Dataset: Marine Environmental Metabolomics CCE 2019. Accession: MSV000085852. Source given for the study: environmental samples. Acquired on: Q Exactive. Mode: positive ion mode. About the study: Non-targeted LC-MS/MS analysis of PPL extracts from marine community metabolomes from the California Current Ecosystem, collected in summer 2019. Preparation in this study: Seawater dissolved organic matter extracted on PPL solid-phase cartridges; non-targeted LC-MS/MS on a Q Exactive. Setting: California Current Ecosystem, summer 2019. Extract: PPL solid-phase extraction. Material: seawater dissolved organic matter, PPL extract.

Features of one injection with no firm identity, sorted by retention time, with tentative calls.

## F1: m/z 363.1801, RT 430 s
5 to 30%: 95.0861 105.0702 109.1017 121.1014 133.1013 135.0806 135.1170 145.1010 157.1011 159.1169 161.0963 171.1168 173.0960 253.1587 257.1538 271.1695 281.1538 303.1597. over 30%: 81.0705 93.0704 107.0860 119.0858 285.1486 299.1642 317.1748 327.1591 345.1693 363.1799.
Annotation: Ion C20H27O6+, likely [M+H]+ of C20H26O6; structure open. Estimated probability 0.92.
Peak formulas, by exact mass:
  m/z 81.0705 C6H9+
  m/z 93.0704 C7H9+
  m/z 95.0861 C7H11+
  m/z 105.0702 C8H9+
  m/z 107.0860 C8H11+
  m/z 109.1017 C8H13+
  m/z 119.0858 C9H11+
  m/z 135.0806 C9H11O+
  m/z 135.1170 C10H15+
  m/z 157.1011 C12H13+
  m/z 159.1169 C12H15+
  m/z 161.0963 C11H13O+
  m/z 171.1168 C13H15+ (C7H12O6 lost)
  m/z 173.0960 C12H13O+ (C8H14O5 lost)
  m/z 253.1587 C18H21O+ (C2H6O5 lost)
  m/z 257.1538 C17H21O2+ (C3H6O4 lost)
  m/z 271.1695 C18H23O2+ (C2H4O4 lost)
  m/z 281.1538 C19H21O2+ (CH6O4 lost)
  m/z 285.1486 C18H21O3+ (C2H6O3 lost)
  m/z 303.1597 C18H23O4+ (C2H4O2 lost)
  m/z 363.1799 precursor

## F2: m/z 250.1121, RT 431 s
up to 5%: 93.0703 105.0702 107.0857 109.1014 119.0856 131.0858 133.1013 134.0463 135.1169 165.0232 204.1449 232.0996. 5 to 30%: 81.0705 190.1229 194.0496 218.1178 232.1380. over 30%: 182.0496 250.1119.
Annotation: [M+H]+ of C11H15N5S; best candidate, uncertain: N-(3-methylbut-2-enyl)-2-methylsulfanyl-7H-purin-6-amine, CSc1nc(NCC=C(C)C)c2[nH]cnc2n1. Estimated probability 0.55.
Structure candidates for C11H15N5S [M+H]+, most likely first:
  N-(3-methylbut-2-enyl)-2-methylsulfanyl-7H-purin-6-amine, CSc1nc(NCC=C(C)C)c2[nH]cnc2n1 55%
  not listed 45%
Peak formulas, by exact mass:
  m/z 81.0705 C6H9+ (C5H7N5S lost)
  m/z 134.0463 C5H4N5+ (C6H12S lost)
  m/z 182.0496 C6H8N5S+ (C5H8 lost)
  m/z 194.0496 C7H8N5S+ (C4H8 lost)
  m/z 250.1119 precursor

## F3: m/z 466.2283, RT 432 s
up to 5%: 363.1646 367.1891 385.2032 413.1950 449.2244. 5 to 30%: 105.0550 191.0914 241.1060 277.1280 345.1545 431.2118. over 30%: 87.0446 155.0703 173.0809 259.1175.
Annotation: Likely CC(O)CC(=O)OC(C)CC(=O)OC(C)CC(=O)OC(C)CC(=O)OC(C)CC(=O)O (C20H32O11, [M+NH4]+). Estimated probability 0.73.
Structure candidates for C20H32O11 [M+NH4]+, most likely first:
  CC(O)CC(=O)OC(C)CC(=O)OC(C)CC(=O)OC(C)CC(=O)OC(C)CC(=O)O 73%
  not listed 27%
Peak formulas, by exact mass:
  m/z 87.0446 C4H7O2+
  m/z 105.0550 C4H9O3+
  m/z 155.0703 C8H11O3+
  m/z 173.0809 C8H13O4+
  m/z 191.0914 C8H15O5+
  m/z 259.1175 C12H19O6+

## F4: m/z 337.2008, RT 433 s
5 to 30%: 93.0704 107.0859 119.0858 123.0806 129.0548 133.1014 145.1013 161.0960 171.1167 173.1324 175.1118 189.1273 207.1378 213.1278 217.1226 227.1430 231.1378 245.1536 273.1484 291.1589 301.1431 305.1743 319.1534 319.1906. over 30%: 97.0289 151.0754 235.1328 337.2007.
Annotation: Ion C19H29O5+, likely [M+H]+ of C19H28O5; structure open. Estimated probability 0.82.
Peak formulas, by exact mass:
  m/z 93.0704 C7H9+
  m/z 97.0289 C5H5O2+
  m/z 107.0859 C8H11+
  m/z 119.0858 C9H11+
  m/z 123.0806 C8H11O+
  m/z 129.0548 C6H9O3+
  m/z 151.0754 C9H11O2+ (C10H18O3 lost)
  m/z 161.0960 C11H13O+ (C8H16O4 lost)
  m/z 171.1167 C13H15+ (C6H14O5 lost)
  m/z 173.1324 C13H17+ (C6H12O5 lost)
  m/z 175.1118 C12H15O+ (C7H14O4 lost)
  m/z 189.1273 C13H17O+ (C6H12O4 lost)
  m/z 207.1378 C13H19O2+ (C6H10O3 lost)
  m/z 217.1226 C14H17O2+ (C5H12O3 lost)
  m/z 227.1430 C16H19O+ (C3H10O4 lost)
  m/z 231.1378 C15H19O2+ (C4H10O3 lost)
  m/z 235.1328 C14H19O3+ (C5H10O2 lost)
  m/z 245.1536 C16H21O2+ (C3H8O3 lost)
  m/z 319.1906 C19H27O4+ (H2O lost)
  m/z 337.2007 precursor

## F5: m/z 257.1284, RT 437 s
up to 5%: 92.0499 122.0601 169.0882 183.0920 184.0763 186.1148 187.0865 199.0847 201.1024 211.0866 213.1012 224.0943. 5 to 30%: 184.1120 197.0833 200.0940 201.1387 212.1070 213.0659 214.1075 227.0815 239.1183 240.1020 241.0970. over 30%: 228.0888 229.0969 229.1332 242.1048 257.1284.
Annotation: Ion formula C15H17N2O2+; adduct and structure open.

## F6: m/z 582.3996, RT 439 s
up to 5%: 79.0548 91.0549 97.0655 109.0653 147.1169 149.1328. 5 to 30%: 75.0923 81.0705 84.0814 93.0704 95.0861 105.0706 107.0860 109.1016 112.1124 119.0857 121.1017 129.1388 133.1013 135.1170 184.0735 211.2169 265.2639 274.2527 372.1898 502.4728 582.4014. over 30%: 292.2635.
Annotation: Low-mass fragments fit 135.1170 C10H15+, 129.1388 C7H17N2+, 119.0857 C9H11+, 112.1124 C7H14N+, 109.1016 C8H13+, 107.0860 C8H11+, 105.0706 C8H9+, 95.0861 C7H11+, 93.0704 C7H9+, 84.0814 C5H10N+, 81.0705 C6H9+, 75.0923 C3H11N2+. No formula scored well. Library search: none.

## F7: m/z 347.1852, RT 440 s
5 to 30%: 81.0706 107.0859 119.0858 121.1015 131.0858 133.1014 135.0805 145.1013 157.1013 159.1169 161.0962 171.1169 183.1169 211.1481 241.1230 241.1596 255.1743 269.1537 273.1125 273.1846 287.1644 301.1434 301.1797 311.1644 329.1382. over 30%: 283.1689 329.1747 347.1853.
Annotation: Ion formula C20H27O5+; adduct and structure open. Estimated probability 1.00.
Peak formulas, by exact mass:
  m/z 81.0706 C6H9+
  m/z 107.0859 C8H11+
  m/z 119.0858 C9H11+
  m/z 131.0858 C10H11+
  m/z 135.0805 C9H11O+
  m/z 157.1013 C12H13+ (C8H14O5 lost)
  m/z 159.1169 C12H15+ (C8H12O5 lost)
  m/z 161.0962 C11H13O+ (C9H14O4 lost)
  m/z 171.1169 C13H15+ (C7H12O5 lost)
  m/z 183.1169 C14H15+ (C6H12O5 lost)
  m/z 211.1481 C16H19+ (C4H8O5 lost)
  m/z 241.1230 C16H17O2+ (C4H10O3 lost)
  m/z 241.1596 C17H21O+ (C3H6O4 lost)
  m/z 255.1743 C18H23O+ (C2H4O4 lost)
  m/z 269.1537 C18H21O2+ (C2H6O3 lost)
  m/z 273.1125 C16H17O4+ (C4H10O lost)
  m/z 287.1644 C18H23O3+ (C2H4O2 lost)
  m/z 311.1644 C20H23O3+ (2 H2O lost)
  m/z 347.1853 precursor

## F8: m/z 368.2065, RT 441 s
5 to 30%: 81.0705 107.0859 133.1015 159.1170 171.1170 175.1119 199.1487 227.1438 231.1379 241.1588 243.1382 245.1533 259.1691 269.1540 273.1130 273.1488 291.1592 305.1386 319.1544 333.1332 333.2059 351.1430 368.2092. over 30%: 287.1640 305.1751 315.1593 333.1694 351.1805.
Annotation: Ion C19H30NO6+, likely [M+NH4]+ of C19H26O6; structure open. Estimated probability 0.96.
Peak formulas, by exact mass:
  m/z 81.0705 C6H9+
  m/z 107.0859 C8H11+
  m/z 159.1170 C12H15+
  m/z 171.1170 C13H15+ (C6H15NO6 lost)
  m/z 175.1119 C12H15O+ (C7H15NO5 lost)
  m/z 199.1487 C15H19+ (C4H11NO6 lost)
  m/z 227.1438 C16H19O+ (C3H11NO5 lost)
  m/z 231.1379 C15H19O2+ (C4H11NO4 lost)
  m/z 241.1588 C17H21O+ (C2H9NO5 lost)
  m/z 243.1382 C16H19O2+ (C3H11NO4 lost)
  m/z 269.1540 C18H21O2+ (CH9NO4 lost)
  m/z 273.1130 C16H17O4+ (C3H13NO2 lost)
  m/z 273.1488 C17H21O3+ (C2H9NO3 lost)
  m/z 291.1592 C17H23O4+ (C2H7NO2 lost)
  m/z 305.1386 C17H21O5+ (C2H9NO lost)
  m/z 305.1751 C18H25O4+ (CH5NO2 lost)
  m/z 315.1593 C19H23O4+ (2 H2O + NH3 lost)
  m/z 319.1544 C18H23O5+ (CH7NO lost)
  m/z 351.1805 C19H27O6+ (NH3 lost)
  m/z 368.2092 precursor

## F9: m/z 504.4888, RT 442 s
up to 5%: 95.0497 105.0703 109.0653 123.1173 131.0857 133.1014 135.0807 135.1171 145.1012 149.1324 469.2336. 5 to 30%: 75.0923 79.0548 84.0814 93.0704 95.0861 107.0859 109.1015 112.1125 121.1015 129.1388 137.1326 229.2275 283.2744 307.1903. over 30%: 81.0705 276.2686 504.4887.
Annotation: Tentative composition C32H62N3O+. This ion alone may not settle the call. Estimated probability 0.69.
Peak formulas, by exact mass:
  m/z 75.0923 C3H11N2+
  m/z 79.0548 C6H7+
  m/z 81.0705 C6H9+
  m/z 84.0814 C5H10N+
  m/z 93.0704 C7H9+
  m/z 95.0861 C7H11+
  m/z 107.0859 C8H11+
  m/z 109.1015 C8H13+
  m/z 112.1125 C7H14N+
  m/z 129.1388 C7H17N2+
  m/z 137.1326 C10H17+
  m/z 229.2275 C13H29N2O+
  m/z 276.2686 C19H34N+
  m/z 283.2744 C17H35N2O+
  m/z 504.4887 precursor

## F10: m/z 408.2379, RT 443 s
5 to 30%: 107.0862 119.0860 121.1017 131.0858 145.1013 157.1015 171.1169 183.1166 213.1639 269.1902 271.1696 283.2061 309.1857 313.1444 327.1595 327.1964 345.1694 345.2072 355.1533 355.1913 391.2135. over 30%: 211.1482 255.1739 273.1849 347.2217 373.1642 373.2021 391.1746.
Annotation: Ion C22H34NO6+, likely [M+NH4]+ of C22H30O6; structure open. Estimated probability 0.98.
Peak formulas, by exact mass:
  m/z 107.0862 C8H11+
  m/z 119.0860 C9H11+
  m/z 131.0858 C10H11+
  m/z 157.1015 C12H13+
  m/z 171.1169 C13H15+
  m/z 183.1166 C14H15+
  m/z 211.1482 C16H19+ (C6H15NO6 lost)
  m/z 213.1639 C16H21+ (C6H13NO6 lost)
  m/z 269.1902 C19H25O+ (C3H9NO5 lost)
  m/z 271.1696 C18H23O2+ (C4H11NO4 lost)
  m/z 273.1849 C18H25O2+ (C4H9NO4 lost)
  m/z 283.2061 C20H27O+ (C2H7NO5 lost)
  m/z 309.1857 C21H25O2+ (CH9NO4 lost)
  m/z 313.1444 C19H21O4+ (C3H13NO2 lost)
  m/z 327.1595 C20H23O4+ (C2H11NO2 lost)
  m/z 327.1964 C21H27O3+ (CH7NO3 lost)
  m/z 345.2072 C21H29O4+ (CH5NO2 lost)
  m/z 355.1913 C22H27O4+ (2 H2O + NH3 lost)
  m/z 373.2021 C22H29O5+ (H2O + NH3 lost)
  m/z 391.2135 C22H31O6+ (NH3 lost)

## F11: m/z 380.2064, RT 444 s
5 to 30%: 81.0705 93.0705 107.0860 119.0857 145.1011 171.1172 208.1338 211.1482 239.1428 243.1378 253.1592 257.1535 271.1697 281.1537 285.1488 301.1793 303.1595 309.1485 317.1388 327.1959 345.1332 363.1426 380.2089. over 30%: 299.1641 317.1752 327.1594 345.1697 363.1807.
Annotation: Ion C20H30NO6+, likely [M+NH4]+ of C20H26O6; structure open. Estimated probability 0.98.
Peak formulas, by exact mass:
  m/z 81.0705 C6H9+
  m/z 93.0705 C7H9+
  m/z 107.0860 C8H11+
  m/z 119.0857 C9H11+
  m/z 171.1172 C13H15+
  m/z 208.1338 C12H18NO2+ (C8H12O4 lost)
  m/z 211.1482 C16H19+ (C4H11NO6 lost)
  m/z 253.1592 C18H21O+ (C2H9NO5 lost)
  m/z 257.1535 C17H21O2+ (C3H9NO4 lost)
  m/z 271.1697 C18H23O2+ (C2H7NO4 lost)
  m/z 281.1537 C19H21O2+ (CH9NO4 lost)
  m/z 285.1488 C18H21O3+ (C2H9NO3 lost)
  m/z 303.1595 C18H23O4+ (C2H7NO2 lost)
  m/z 317.1388 C18H21O5+ (C2H9NO lost)
  m/z 317.1752 C19H25O4+ (CH5NO2 lost)
  m/z 327.1594 C20H23O4+ (2 H2O + NH3 lost)
  m/z 363.1807 C20H27O6+ (NH3 lost)
  m/z 380.2089 precursor

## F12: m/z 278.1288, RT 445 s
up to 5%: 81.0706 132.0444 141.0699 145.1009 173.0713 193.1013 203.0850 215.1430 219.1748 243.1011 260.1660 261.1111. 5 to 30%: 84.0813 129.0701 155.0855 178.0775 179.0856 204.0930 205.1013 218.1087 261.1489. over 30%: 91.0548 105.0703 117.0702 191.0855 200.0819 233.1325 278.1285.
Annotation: Ion formula C17H16N3O+; adduct and structure open. This scan alone may not settle the call. Estimated probability 0.96.
Peak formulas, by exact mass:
  m/z 84.0813 C5H10N+ (C12H6N2O lost)
  m/z 91.0548 C7H7+ (C10H9N3O lost)
  m/z 105.0703 C8H9+ (C9H7N3O lost)
  m/z 117.0702 C9H9+ (C8H7N3O lost)
  m/z 129.0701 C10H9+ (C7H7N3O lost)
  m/z 155.0855 C12H11+ (C5H5N3O lost)
  m/z 173.0713 C10H9N2O+ (C7H7N lost)
  m/z 179.0856 C14H11+ (C3H5N3O lost)
  m/z 191.0855 C15H11+ (C2H5N3O lost)
  m/z 200.0819 C11H10N3O+ (C6H6 lost)
  m/z 205.1013 C16H13+ (CH3N3O lost)
  m/z 278.1285 precursor

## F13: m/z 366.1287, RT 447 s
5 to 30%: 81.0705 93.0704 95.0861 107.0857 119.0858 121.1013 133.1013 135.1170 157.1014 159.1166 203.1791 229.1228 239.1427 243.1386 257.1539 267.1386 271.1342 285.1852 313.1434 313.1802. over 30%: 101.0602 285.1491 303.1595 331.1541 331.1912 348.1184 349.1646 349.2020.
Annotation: Precursor loses H2O to 348.1184. Low-mass fragments fit 157.1014 C12H13+, 135.1170 C10H15+, 119.0858 C9H11+, 107.0857 C8H11+, 101.0602 C5H9O2+, 95.0861 C7H11+, 93.0704 C7H9+, 81.0705 C6H9+. No formula scored well. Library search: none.

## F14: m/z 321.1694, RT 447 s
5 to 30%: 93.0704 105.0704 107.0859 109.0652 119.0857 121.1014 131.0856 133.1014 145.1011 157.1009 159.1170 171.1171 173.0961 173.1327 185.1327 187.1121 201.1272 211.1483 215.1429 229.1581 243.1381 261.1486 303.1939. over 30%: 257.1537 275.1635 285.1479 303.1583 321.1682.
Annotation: Precursor loses C2H4O2 to 261.1486, CH2O2 + H2O to 257.1537, C6H10O5 to 159.1170. Low-mass fragments fit 173.1327 C13H17+, 171.1171 C13H15+, 159.1170 C12H15+, 131.0856 C10H11+, 119.0857 C9H11+, 109.0652 C7H9O+, 107.0859 C8H11+, 105.0704 C8H9+, 93.0704 C7H9+. No formula scored well. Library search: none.

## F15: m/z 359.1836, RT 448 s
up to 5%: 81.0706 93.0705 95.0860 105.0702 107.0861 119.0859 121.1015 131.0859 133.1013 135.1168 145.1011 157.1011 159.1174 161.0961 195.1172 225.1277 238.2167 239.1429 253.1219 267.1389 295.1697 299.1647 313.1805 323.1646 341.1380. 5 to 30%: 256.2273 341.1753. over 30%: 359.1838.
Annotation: Tentative composition C19H28NaO5+. This spectrum alone may not be enough to confirm it. Estimated probability 0.54.
Peak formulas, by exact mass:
  m/z 81.0706 C6H9+
  m/z 93.0705 C7H9+
  m/z 95.0860 C7H11+
  m/z 105.0702 C8H9+
  m/z 107.0861 C8H11+
  m/z 119.0859 C9H11+
  m/z 131.0859 C10H11+
  m/z 135.1168 C10H15+
  m/z 157.1011 C12H13+
  m/z 159.1174 C12H15+
  m/z 161.0961 C11H13O+ (C8H15NaO4 lost)
  m/z 195.1172 C15H15+ (C4H13NaO5 lost)
  m/z 225.1277 C16H17O+ (C3H11NaO4 lost)
  m/z 239.1429 C17H19O+ (C2H9NaO4 lost)
  m/z 267.1389 C18H19O2+ (CH9NaO3 lost)
  m/z 299.1647 C19H23O3+ (H5NaO2 lost)
  m/z 359.1838 precursor

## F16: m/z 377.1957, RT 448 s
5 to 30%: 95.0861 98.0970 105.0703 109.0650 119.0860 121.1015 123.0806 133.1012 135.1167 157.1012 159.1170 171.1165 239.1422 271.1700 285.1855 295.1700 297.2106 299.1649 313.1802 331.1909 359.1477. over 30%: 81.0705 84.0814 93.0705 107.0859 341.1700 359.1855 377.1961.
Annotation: Precursor loses H2O to 359.1855, CH2O2 to 331.1909, CH2O2 + H2O to 313.1802. Low-mass fragments fit 159.1170 C12H15+, 123.0806 C8H11O+, 119.0860 C9H11+, 109.0650 C7H9O+, 107.0859 C8H11+, 105.0703 C8H9+, 98.0970 C6H12N+, 95.0861 C7H11+, 93.0705 C7H9+, 84.0814 C5H10N+, 81.0705 C6H9+. Commonly read as 84.0814 (lysine or pipecolate immonium), though other structures fit. No formula scored well. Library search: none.

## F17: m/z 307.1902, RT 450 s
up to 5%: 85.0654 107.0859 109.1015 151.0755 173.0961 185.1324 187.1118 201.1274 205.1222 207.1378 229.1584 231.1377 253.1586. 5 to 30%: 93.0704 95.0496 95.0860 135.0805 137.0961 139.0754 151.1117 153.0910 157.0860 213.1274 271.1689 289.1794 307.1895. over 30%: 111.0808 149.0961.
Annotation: Ion formula C18H27O4+; adduct and structure open. This scan alone may not settle the call. Estimated probability 0.95.
Peak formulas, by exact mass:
  m/z 85.0654 C5H9O+
  m/z 93.0704 C7H9+
  m/z 95.0496 C6H7O+
  m/z 95.0860 C7H11+
  m/z 107.0859 C8H11+
  m/z 111.0808 C7H11O+ (C11H16O3 lost)
  m/z 135.0805 C9H11O+ (C9H16O3 lost)
  m/z 137.0961 C9H13O+ (C9H14O3 lost)
  m/z 139.0754 C8H11O2+ (C10H16O2 lost)
  m/z 149.0961 C10H13O+ (C8H14O3 lost)
  m/z 151.1117 C10H15O+ (C8H12O3 lost)
  m/z 153.0910 C9H13O2+ (C9H14O2 lost)
  m/z 157.0860 C8H13O3+ (C10H14O lost)
  m/z 187.1118 C13H15O+ (C5H12O3 lost)
  m/z 213.1274 C15H17O+ (C3H10O3 lost)
  m/z 307.1895 precursor

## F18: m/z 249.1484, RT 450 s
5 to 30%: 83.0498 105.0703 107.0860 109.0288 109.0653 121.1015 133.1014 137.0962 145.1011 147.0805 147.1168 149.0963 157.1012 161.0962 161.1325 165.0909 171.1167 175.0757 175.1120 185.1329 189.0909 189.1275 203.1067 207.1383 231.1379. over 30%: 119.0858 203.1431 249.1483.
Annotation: Ion C15H21O3+, likely [M+H]+ of C15H20O3; structure open. Estimated probability 0.79.
Peak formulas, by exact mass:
  m/z 83.0498 C5H7O+ (C10H14O2 lost)
  m/z 105.0703 C8H9+ (C7H12O3 lost)
  m/z 107.0860 C8H11+ (C7H10O3 lost)
  m/z 109.0288 C6H5O2+ (C9H16O lost)
  m/z 109.0653 C7H9O+ (C8H12O2 lost)
  m/z 119.0858 C9H11+ (C6H10O3 lost)
  m/z 137.0962 C9H13O+ (C6H8O2 lost)
  m/z 147.0805 C10H11O+ (C5H10O2 lost)
  m/z 147.1168 C11H15+ (C4H6O3 lost)
  m/z 149.0963 C10H13O+ (C5H8O2 lost)
  m/z 157.1012 C12H13+ (C3H8O3 lost)
  m/z 161.0962 C11H13O+ (C4H8O2 lost)
  m/z 161.1325 C12H17+ (C3H4O3 lost)
  m/z 165.0909 C10H13O2+ (C5H8O lost)
  m/z 171.1167 C13H15+ (C2H6O3 lost)
  m/z 175.0757 C11H11O2+ (C4H10O lost)
  m/z 175.1120 C12H15O+ (C3H6O2 lost)
  m/z 185.1329 C14H17+ (CH2O2 + H2O lost)
  m/z 189.0909 C12H13O2+ (C3H8O lost)
  m/z 189.1275 C13H17O+ (C2H4O2 lost)
  m/z 203.1067 C13H15O2+ (C2H6O lost)
  m/z 203.1431 C14H19O+ (CH2O2 lost)
  m/z 207.1383 C13H19O2+ (C2H2O lost)
  m/z 231.1379 C15H19O2+ (H2O lost)
  m/z 249.1483 precursor

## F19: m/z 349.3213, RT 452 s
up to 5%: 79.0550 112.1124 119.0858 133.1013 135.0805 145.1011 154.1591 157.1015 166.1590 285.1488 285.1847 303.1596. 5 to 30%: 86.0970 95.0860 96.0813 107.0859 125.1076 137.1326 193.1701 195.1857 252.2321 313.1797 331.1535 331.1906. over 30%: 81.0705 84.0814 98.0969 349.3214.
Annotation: Ranked ion formulas (unconfirmed): C22H41N2O+ (score 0.69, explains 71%). Top candidate: [M+H]+ of C22H40N2O. Assuming C22H41N2O+: main product ions: 252.2321 C16H30NO+, 195.1857 C12H23N2+, 193.1701 C12H21N2+, 166.1590 C11H20N+, 157.1015 C12H13+, 154.1591 C10H20N+, 137.1326 C10H17+, 135.0805 C9H11O+, 125.1076 C7H13N2+, 119.0858 C9H11+, 112.1124 C7H14N+, 107.0859 C8H11+, 98.0969 C6H12N+, 96.0813 C6H10N+, 95.0860 C7H11+, 86.0970 C5H12N+, 84.0814 C5H10N+, 81.0705 C6H9+, 79.0550 C6H7+. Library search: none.
